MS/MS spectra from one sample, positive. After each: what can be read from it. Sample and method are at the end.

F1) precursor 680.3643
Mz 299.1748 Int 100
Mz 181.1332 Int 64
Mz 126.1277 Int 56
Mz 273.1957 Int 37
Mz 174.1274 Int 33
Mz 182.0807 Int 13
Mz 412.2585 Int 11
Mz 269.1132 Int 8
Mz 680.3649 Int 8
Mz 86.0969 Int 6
Ion formula probably C35H54NO12+. This scan alone may not settle the call. Eluted at 6.3 min.

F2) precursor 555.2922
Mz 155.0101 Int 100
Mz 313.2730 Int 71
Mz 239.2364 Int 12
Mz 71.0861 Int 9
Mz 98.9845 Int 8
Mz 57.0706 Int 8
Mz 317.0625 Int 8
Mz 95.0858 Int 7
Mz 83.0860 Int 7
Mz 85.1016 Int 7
Likely the lipid LPI 16:0 (C25H49O12P, [M+H-H2O]+). Eluted at 6.3 min.
Fragment ions: 317.0625 C9H18O10P+; 313.2730 C19H37O3+; 239.2364 C16H31O+; 155.0101 C3H8O5P+; 98.9845 H4O4P+; 95.0858 C7H11+; 85.1016 C6H13+; 83.0860 C6H11+; 71.0861 C5H11+; 57.0706 C4H9+

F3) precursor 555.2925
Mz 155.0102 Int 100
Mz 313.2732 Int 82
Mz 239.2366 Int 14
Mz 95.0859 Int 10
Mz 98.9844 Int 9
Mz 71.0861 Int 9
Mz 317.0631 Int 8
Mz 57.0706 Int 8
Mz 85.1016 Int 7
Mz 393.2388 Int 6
Likely the lipid LPI 16:0 (C25H49O12P, [M+H-H2O]+). Eluted at 6.2 min.
Fragment ions: 393.2388 C19H38O6P+ (C6H10O5 lost); 317.0631 C9H18O10P+; 313.2732 C19H37O3+; 239.2366 C16H31O+; 155.0102 C3H8O5P+; 98.9844 H4O4P+; 95.0859 C7H11+; 85.1016 C6H13+; 71.0861 C5H11+; 57.0706 C4H9+

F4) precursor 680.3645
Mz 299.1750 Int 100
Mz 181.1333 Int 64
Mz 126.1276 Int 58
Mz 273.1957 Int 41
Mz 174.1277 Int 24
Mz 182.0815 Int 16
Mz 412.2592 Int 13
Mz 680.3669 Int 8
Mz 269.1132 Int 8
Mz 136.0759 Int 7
By mass alone: 174.1277 C12H16N+, 136.0759 C8H10NO+, 126.1276 C8H16N+. Eluted at 6.3 min.

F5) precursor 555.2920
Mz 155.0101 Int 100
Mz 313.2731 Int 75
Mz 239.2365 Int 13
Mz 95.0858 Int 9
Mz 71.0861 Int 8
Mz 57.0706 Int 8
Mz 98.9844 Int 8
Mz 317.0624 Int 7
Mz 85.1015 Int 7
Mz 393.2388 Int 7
Likely the lipid LPI 16:0 (C25H49O12P, [M+H-H2O]+). Eluted at 6.1 min.
Fragment ions: 393.2388 C19H38O6P+ (C6H10O5 lost); 317.0624 C9H18O10P+; 313.2731 C19H37O3+; 239.2365 C16H31O+; 155.0101 C3H8O5P+; 98.9844 H4O4P+; 95.0858 C7H11+; 85.1015 C6H13+; 71.0861 C5H11+; 57.0706 C4H9+

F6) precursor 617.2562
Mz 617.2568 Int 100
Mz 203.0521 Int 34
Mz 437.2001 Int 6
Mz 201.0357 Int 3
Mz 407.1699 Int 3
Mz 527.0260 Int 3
Ion formula probably C30H42NaO12+. Eluted at 6.3 min.
Fragment ions: 617.2568 C30H42NaO12+ (precursor); 437.2001 C17H34NaO11+ (C13H8O lost); 407.1699 C21H27O8+; 203.0521 C6H12NaO6+

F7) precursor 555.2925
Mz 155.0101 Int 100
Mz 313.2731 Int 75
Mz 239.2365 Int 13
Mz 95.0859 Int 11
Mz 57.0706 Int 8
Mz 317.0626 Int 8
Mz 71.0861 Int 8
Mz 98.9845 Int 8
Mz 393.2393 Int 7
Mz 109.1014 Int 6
Likely the lipid LPI 16:0 (C25H49O12P, [M+H-H2O]+). Eluted at 6.2 min.
Fragment ions: 393.2393 C19H38O6P+ (C6H10O5 lost); 317.0626 C9H18O10P+; 313.2731 C19H37O3+; 239.2365 C16H31O+; 155.0101 C3H8O5P+; 109.1014 C8H13+; 98.9845 H4O4P+; 95.0859 C7H11+; 71.0861 C5H11+; 57.0706 C4H9+

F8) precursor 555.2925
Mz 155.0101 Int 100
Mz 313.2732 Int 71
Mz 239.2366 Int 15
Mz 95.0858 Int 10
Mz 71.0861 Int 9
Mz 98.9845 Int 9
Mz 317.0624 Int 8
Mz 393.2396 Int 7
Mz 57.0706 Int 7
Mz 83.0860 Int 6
Likely the lipid LPI 16:0 (C25H49O12P, [M+H-H2O]+). Eluted at 6.4 min.
Fragment ions: 393.2396 C19H38O6P+ (C6H10O5 lost); 317.0624 C9H18O10P+; 313.2732 C19H37O3+; 239.2366 C16H31O+; 155.0101 C3H8O5P+; 98.9845 H4O4P+; 95.0858 C7H11+; 83.0860 C6H11+; 71.0861 C5H11+; 57.0706 C4H9+

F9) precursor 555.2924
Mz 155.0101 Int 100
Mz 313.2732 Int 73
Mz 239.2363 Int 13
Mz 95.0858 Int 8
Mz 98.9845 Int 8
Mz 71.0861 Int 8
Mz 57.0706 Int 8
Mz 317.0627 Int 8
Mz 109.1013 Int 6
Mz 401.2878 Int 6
Likely the lipid LPI 16:0 (C25H49O12P, [M+H-H2O]+). Eluted at 6.1 min.
Fragment ions: 317.0627 C9H18O10P+; 313.2732 C19H37O3+; 239.2363 C16H31O+; 155.0101 C3H8O5P+; 109.1013 C8H13+; 98.9845 H4O4P+; 95.0858 C7H11+; 71.0861 C5H11+; 57.0706 C4H9+

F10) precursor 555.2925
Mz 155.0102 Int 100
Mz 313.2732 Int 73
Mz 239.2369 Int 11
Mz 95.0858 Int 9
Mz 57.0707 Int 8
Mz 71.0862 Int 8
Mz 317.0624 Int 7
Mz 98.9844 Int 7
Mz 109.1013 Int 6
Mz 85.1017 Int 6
Likely the lipid LPI 16:0 (C25H49O12P, [M+H-H2O]+). Eluted at 6.3 min.
Fragment ions: 317.0624 C9H18O10P+; 313.2732 C19H37O3+; 239.2369 C16H31O+; 155.0102 C3H8O5P+; 109.1013 C8H13+; 98.9844 H4O4P+; 95.0858 C7H11+; 85.1017 C6H13+; 71.0862 C5H11+; 57.0707 C4H9+

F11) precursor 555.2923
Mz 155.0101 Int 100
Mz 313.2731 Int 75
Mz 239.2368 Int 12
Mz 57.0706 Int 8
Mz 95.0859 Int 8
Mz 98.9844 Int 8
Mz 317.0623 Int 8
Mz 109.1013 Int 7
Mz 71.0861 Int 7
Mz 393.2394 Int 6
Likely the lipid LPI 16:0 (C25H49O12P, [M+H-H2O]+). Eluted at 6.1 min.
Fragment ions: 393.2394 C19H38O6P+ (C6H10O5 lost); 317.0623 C9H18O10P+; 313.2731 C19H37O3+; 239.2368 C16H31O+; 155.0101 C3H8O5P+; 109.1013 C8H13+; 98.9844 H4O4P+; 95.0859 C7H11+; 71.0861 C5H11+; 57.0706 C4H9+

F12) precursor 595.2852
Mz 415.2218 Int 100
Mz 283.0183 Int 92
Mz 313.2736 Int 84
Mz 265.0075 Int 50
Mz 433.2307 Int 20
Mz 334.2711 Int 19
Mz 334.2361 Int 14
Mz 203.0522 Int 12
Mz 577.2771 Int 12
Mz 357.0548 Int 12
Likely the lipid LPI 16:0 (C25H49O12P, [M+Na]+). Eluted at 6.2 min.
Fragment ions: 415.2218 C19H37NaO6P+ (C6H12O6 lost); 357.0548 C9H19NaO11P+; 313.2736 C19H37O3+; 283.0183 C6H13NaO9P+; 265.0075 C6H11NaO8P+; 203.0522 C6H12NaO6+

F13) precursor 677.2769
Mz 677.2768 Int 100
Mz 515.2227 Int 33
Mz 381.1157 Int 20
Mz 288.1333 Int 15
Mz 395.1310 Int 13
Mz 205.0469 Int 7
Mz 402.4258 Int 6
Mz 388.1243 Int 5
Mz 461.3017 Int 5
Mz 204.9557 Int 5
Likely formula C32H46O14 ([M+Na]+, ion C32H46NaO14+). Eluted at 6.3 min.
Fragment ions: 677.2768 C32H46NaO14+ (precursor); 395.1310 C17H24NaO9+; 381.1157 C16H22NaO9+; 288.1333 C15H21NaO4+•; 205.0469 C9H10NaO4+

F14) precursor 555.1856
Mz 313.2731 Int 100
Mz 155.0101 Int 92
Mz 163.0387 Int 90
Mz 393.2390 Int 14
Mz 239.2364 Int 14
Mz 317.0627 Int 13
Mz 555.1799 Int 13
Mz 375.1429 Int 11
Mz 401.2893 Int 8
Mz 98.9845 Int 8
Ion formula probably C29H31O11+. This ion alone may not settle the call. Much of the strong signal is not assigned to this ion. Eluted at 6.4 min.

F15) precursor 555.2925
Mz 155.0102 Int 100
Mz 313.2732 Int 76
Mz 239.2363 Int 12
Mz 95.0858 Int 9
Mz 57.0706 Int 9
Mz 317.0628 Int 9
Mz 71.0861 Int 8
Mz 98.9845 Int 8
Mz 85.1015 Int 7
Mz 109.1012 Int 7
Likely the lipid LPI 16:0 (C25H49O12P, [M+H-H2O]+). Eluted at 6.1 min.
Fragment ions: 317.0628 C9H18O10P+; 313.2732 C19H37O3+; 239.2363 C16H31O+; 155.0102 C3H8O5P+; 109.1012 C8H13+; 98.9845 H4O4P+; 95.0858 C7H11+; 85.1015 C6H13+; 71.0861 C5H11+; 57.0706 C4H9+

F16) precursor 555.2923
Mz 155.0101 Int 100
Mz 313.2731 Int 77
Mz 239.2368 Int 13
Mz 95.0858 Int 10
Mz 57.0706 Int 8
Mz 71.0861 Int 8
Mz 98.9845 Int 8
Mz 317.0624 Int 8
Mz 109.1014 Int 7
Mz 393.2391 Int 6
Likely the lipid LPI 16:0 (C25H49O12P, [M+H-H2O]+). Eluted at 6.4 min.
Fragment ions: 393.2391 C19H38O6P+ (C6H10O5 lost); 317.0624 C9H18O10P+; 313.2731 C19H37O3+; 239.2368 C16H31O+; 155.0101 C3H8O5P+; 109.1014 C8H13+; 98.9845 H4O4P+; 95.0858 C7H11+; 71.0861 C5H11+; 57.0706 C4H9+

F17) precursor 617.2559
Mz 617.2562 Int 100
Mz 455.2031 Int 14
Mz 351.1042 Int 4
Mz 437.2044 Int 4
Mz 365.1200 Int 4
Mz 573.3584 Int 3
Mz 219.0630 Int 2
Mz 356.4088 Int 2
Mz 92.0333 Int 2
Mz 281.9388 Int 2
Ion formula probably C30H42NaO12+. Eluted at 6.1 min.
Fragment ions: 617.2562 C30H42NaO12+ (precursor); 455.2031 C24H32NaO7+ (C6H10O5 lost); 365.1200 C16H22NaO8+; 351.1042 C15H20NaO8+; 219.0630 C10H12NaO4+

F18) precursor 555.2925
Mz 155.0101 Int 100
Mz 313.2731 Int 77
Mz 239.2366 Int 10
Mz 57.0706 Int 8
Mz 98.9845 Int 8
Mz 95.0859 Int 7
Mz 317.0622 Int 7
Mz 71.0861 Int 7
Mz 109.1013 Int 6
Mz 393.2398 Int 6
Likely the lipid LPI 16:0 (C25H49O12P, [M+H-H2O]+). Eluted at 6.3 min.
Fragment ions: 393.2398 C19H38O6P+ (C6H10O5 lost); 317.0622 C9H18O10P+; 313.2731 C19H37O3+; 239.2366 C16H31O+; 155.0101 C3H8O5P+; 109.1013 C8H13+; 98.9845 H4O4P+; 95.0859 C7H11+; 71.0861 C5H11+; 57.0706 C4H9+

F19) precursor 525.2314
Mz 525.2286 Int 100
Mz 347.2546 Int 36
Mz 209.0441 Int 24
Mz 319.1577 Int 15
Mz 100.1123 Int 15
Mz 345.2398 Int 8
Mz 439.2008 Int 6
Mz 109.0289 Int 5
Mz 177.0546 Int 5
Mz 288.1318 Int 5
Ion formula probably C24H38NaO11+. This scan alone may not settle the call. Eluted at 6.1 min.
Fragment ions: 525.2286 C24H38NaO11+ (precursor); 347.2546 C20H36NaO3+ (C4H2O8 lost); 345.2398 C20H34NaO3+ (C4H4O8 lost); 209.0441 C10H9O5+; 177.0546 C10H9O3+; 109.0289 C6H5O2+

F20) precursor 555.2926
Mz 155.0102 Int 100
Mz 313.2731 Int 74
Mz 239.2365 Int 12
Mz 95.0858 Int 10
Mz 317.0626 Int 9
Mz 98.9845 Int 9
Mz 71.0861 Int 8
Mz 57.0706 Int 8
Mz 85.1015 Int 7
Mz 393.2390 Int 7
Likely the lipid LPI 16:0 (C25H49O12P, [M+H-H2O]+). Eluted at 6.2 min.
Fragment ions: 393.2390 C19H38O6P+ (C6H10O5 lost); 317.0626 C9H18O10P+; 313.2731 C19H37O3+; 239.2365 C16H31O+; 155.0102 C3H8O5P+; 98.9845 H4O4P+; 95.0858 C7H11+; 85.1015 C6H13+; 71.0861 C5H11+; 57.0706 C4H9+

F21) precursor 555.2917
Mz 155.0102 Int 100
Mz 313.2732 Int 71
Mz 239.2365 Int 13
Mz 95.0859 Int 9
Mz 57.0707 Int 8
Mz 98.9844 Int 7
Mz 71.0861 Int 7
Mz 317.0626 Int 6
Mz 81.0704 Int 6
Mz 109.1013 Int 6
Likely the lipid LPI 16:0 (C25H49O12P, [M+H-H2O]+). Eluted at 6.1 min.
Fragment ions: 317.0626 C9H18O10P+; 313.2732 C19H37O3+; 239.2365 C16H31O+; 155.0102 C3H8O5P+; 109.1013 C8H13+; 98.9844 H4O4P+; 95.0859 C7H11+; 81.0704 C6H9+; 71.0861 C5H11+; 57.0707 C4H9+

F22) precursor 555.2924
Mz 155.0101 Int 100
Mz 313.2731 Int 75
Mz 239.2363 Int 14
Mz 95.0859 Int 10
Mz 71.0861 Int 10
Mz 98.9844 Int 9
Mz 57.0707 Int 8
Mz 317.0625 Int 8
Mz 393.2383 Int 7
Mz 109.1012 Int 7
Likely the lipid LPI 16:0 (C25H49O12P, [M+H-H2O]+). Eluted at 6.3 min.
Fragment ions: 317.0625 C9H18O10P+; 313.2731 C19H37O3+; 239.2363 C16H31O+; 155.0101 C3H8O5P+; 109.1012 C8H13+; 98.9844 H4O4P+; 95.0859 C7H11+; 71.0861 C5H11+; 57.0707 C4H9+

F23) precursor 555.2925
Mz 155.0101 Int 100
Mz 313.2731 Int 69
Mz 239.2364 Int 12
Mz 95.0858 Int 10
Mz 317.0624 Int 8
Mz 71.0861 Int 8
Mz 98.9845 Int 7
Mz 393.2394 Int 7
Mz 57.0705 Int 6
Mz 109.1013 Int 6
Likely the lipid LPI 16:0 (C25H49O12P, [M+H-H2O]+). Eluted at 6.2 min.
Fragment ions: 393.2394 C19H38O6P+ (C6H10O5 lost); 317.0624 C9H18O10P+; 313.2731 C19H37O3+; 239.2364 C16H31O+; 155.0101 C3H8O5P+; 109.1013 C8H13+; 98.9845 H4O4P+; 95.0858 C7H11+; 71.0861 C5H11+; 57.0705 C4H9+

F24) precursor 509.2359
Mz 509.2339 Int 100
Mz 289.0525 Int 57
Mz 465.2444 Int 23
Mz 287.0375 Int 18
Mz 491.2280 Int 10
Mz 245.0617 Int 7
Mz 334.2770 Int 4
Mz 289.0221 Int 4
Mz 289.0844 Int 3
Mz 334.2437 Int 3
Ion formula probably C24H38NaO10+. This scan alone may not settle the call. Eluted at 6.1 min.
Fragment ions: 509.2339 C24H38NaO10+ (precursor); 465.2444 C23H38NaO8+ (CO2 lost); 289.0525 C9H14NaO9+; 287.0375 C9H12NaO9+

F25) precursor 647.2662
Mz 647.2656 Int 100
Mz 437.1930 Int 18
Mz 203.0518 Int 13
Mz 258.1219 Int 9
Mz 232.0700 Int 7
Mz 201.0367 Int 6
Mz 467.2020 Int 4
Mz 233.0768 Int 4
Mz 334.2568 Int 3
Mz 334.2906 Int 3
Ion formula probably C31H44NaO13+. Eluted at 6.2 min.
Fragment ions: 647.2656 C31H44NaO13+ (precursor); 437.1930 C24H30NaO6+; 258.1219 C14H19NaO3+•; 232.0700 C11H13NaO4+•; 203.0518 C6H12NaO6+; 201.0367 C6H10NaO6+

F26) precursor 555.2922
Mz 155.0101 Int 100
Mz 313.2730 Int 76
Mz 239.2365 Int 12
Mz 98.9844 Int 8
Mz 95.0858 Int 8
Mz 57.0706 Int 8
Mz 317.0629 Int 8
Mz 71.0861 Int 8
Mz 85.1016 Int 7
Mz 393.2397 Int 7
Likely the lipid LPI 16:0 (C25H49O12P, [M+H-H2O]+). Eluted at 6.3 min.
Fragment ions: 393.2397 C19H38O6P+ (C6H10O5 lost); 317.0629 C9H18O10P+; 313.2730 C19H37O3+; 239.2365 C16H31O+; 155.0101 C3H8O5P+; 98.9844 H4O4P+; 95.0858 C7H11+; 85.1016 C6H13+; 71.0861 C5H11+; 57.0706 C4H9+

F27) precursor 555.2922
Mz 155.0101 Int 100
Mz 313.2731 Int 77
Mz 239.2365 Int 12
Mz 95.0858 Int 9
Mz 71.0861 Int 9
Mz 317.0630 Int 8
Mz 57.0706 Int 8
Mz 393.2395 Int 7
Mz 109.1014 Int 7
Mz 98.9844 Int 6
Likely the lipid LPI 16:0 (C25H49O12P, [M+H-H2O]+). Eluted at 6.3 min.
Fragment ions: 393.2395 C19H38O6P+ (C6H10O5 lost); 317.0630 C9H18O10P+; 313.2731 C19H37O3+; 239.2365 C16H31O+; 155.0101 C3H8O5P+; 109.1014 C8H13+; 98.9844 H4O4P+; 95.0858 C7H11+; 71.0861 C5H11+; 57.0706 C4H9+

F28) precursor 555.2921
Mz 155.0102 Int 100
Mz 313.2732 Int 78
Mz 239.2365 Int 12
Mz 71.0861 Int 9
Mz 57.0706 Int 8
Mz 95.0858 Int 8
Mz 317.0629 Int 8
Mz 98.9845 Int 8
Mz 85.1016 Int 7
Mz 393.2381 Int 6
Likely the lipid LPI 16:0 (C25H49O12P, [M+H-H2O]+). Eluted at 6.2 min.
Fragment ions: 317.0629 C9H18O10P+; 313.2732 C19H37O3+; 239.2365 C16H31O+; 155.0102 C3H8O5P+; 98.9845 H4O4P+; 95.0858 C7H11+; 85.1016 C6H13+; 71.0861 C5H11+; 57.0706 C4H9+

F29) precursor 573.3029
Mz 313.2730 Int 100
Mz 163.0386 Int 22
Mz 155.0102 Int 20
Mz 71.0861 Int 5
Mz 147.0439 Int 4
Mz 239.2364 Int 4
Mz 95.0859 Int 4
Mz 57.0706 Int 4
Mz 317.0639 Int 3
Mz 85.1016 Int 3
Likely the lipid LPI 16:0 (C25H49O12P, [M+H]+). Eluted at 6.4 min.
Fragment ions: 313.2730 C19H37O3+; 239.2364 C16H31O+; 163.0386 C9H7O3+; 155.0102 C3H8O5P+; 147.0439 C9H7O2+; 95.0859 C7H11+; 71.0861 C5H11+

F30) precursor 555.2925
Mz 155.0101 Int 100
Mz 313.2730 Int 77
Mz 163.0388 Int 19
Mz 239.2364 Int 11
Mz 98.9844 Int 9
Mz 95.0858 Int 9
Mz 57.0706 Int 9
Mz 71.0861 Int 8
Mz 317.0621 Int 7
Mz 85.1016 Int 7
Likely the lipid LPI 16:0 (C25H49O12P, [M+H-H2O]+). Eluted at 6.4 min.
Fragment ions: 317.0621 C9H18O10P+; 313.2730 C19H37O3+; 239.2364 C16H31O+; 163.0388 C9H7O3+; 155.0101 C3H8O5P+; 98.9844 H4O4P+; 95.0858 C7H11+; 85.1016 C6H13+; 71.0861 C5H11+; 57.0706 C4H9+

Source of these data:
Organism: Silphium terebinthinaceum
Mass spectrometer: Orbitrap Fusion
Setting: botanical garden, adult live plants
Material: leaf
Data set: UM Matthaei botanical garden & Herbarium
